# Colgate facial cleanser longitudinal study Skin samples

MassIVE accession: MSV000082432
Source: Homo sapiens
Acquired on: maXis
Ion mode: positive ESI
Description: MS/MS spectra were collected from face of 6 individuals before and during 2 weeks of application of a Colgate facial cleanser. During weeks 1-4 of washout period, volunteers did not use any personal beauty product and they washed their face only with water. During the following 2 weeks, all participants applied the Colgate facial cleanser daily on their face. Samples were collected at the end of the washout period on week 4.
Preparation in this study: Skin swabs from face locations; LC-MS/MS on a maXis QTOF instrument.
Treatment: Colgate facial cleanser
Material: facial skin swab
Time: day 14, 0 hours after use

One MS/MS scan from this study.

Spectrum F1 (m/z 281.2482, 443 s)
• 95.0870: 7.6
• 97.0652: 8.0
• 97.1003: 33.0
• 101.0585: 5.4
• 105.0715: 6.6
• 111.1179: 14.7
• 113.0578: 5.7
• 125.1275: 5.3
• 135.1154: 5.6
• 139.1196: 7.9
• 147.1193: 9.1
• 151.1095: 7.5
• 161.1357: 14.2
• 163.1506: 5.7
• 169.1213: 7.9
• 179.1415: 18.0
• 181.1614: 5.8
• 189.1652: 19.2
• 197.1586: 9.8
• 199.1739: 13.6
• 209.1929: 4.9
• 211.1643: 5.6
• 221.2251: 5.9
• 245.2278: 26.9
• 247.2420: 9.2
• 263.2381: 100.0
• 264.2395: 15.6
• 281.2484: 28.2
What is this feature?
Likely formula C18H32O2 ([M+H]+, ion C18H33O2+).
Annotated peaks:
- m/z 97.0652 C6H9O+ loss of C12H24O
- m/z 97.1003 C7H13+ loss of C11H20O2
- m/z 101.0585 C5H9O2+ loss of C13H24
- m/z 111.1179 C8H15+ loss of C10H18O2
- m/z 135.1154 C10H15+ loss of C8H18O2
- m/z 169.1213 C10H17O2+ loss of C8H16
- m/z 179.1415 C12H19O+ loss of C6H14O
- m/z 221.2251 C16H29+ loss of C2H4O2
- m/z 245.2278 C18H29+ loss of 2 H2O
- m/z 263.2381 C18H31O+ loss of H2O
- m/z 281.2484 C18H33O2+ precursor
